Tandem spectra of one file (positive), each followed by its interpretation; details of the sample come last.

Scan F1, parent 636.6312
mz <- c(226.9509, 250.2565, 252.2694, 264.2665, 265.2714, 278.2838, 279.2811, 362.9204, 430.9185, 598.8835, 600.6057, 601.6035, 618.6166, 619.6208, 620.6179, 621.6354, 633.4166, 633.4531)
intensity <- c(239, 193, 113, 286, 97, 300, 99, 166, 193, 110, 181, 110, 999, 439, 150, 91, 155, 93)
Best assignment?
Ion C41H82NO3+, likely [M+H]+ of C41H81NO3; structure open. (p = 0.74). Retention time: 9.9 min.
Fragment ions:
- 252.2694 = C17H34N+
- 264.2665 = C18H34N+
- 278.2838 = C19H36N+
- 600.6057 = C41H78NO+ loss of 2 H2O
- 618.6166 = C41H80NO2+ loss of H2O

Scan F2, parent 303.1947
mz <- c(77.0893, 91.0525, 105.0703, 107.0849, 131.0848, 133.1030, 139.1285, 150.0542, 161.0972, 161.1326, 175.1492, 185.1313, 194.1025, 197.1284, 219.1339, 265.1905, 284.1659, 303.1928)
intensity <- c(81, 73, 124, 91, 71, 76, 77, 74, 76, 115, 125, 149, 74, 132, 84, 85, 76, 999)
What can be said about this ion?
Tentative composition C19H27O3+. Retention time: 6.9 min.

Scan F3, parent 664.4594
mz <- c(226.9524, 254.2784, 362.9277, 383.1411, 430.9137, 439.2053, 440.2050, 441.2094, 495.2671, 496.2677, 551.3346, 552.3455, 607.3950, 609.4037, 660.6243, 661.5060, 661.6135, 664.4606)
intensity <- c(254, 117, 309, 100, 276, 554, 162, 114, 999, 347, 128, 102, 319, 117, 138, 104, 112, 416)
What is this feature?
Tentative composition C42H64O4P+. The selected precursor is its M+1 isotope peak. (p = 0.79). Retention time: 12.2 min.

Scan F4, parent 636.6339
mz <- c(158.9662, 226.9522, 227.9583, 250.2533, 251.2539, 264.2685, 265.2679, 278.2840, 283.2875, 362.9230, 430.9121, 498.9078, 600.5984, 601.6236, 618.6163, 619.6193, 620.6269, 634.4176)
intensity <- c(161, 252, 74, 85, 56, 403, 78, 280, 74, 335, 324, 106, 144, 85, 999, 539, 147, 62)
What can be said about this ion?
Tentatively the lipid Cer 41:1;O2 (C41H81NO3, [M+H]+). (p = 0.57). Retention time: 10.4 min.
Fragment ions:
- 250.2533 = C17H32N+
- 264.2685 = C18H34N+
- 278.2840 = C19H36N+
- 618.6163 = C41H80NO2+ loss of H2O

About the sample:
Source: Cyanobacteria
MS platform: maXis
Preparation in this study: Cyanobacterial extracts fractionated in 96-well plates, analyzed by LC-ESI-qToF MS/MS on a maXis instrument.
Method: LC-ESI-qToF MS/MS, maXis
Title: Cyanobacteria
